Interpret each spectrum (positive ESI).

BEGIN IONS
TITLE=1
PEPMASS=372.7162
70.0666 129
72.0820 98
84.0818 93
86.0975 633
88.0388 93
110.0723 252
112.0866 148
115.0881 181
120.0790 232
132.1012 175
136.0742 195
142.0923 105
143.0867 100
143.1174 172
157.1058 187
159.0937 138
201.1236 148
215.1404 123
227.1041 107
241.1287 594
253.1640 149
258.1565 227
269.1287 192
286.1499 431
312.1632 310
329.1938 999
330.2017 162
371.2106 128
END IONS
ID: Low-mass fragments fit 143.1174 C7H15N2O+, 112.0866 C5H10N3+, 88.0388 C3H6NO2+. No confident formula. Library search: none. tR 194 s.

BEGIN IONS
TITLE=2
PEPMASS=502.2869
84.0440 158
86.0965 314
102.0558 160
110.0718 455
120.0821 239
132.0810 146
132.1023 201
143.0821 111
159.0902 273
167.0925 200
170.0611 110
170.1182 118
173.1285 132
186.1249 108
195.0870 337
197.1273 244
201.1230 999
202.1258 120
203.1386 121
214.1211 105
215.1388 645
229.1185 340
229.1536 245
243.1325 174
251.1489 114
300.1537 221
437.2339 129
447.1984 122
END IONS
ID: C22H40N5O8+; most likely C22H39N5O8 as [M+H]+. No structure assigned. A better scan would help confirm this. (p = 0.90). tR 194 s.

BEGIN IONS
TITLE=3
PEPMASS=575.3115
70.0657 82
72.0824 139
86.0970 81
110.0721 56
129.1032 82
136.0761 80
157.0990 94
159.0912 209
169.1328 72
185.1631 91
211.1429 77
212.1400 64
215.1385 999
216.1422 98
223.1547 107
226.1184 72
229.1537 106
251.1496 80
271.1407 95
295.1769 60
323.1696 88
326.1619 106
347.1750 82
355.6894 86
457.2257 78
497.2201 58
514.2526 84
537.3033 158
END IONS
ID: Low-mass fragments fit 159.0912 C10H11N2+, 136.0761 C8H10NO+, 70.0657 C4H8N+. No confident formula. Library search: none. tR 195 s.

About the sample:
Sample origin: Mus musculus
Instrument: impact
Method: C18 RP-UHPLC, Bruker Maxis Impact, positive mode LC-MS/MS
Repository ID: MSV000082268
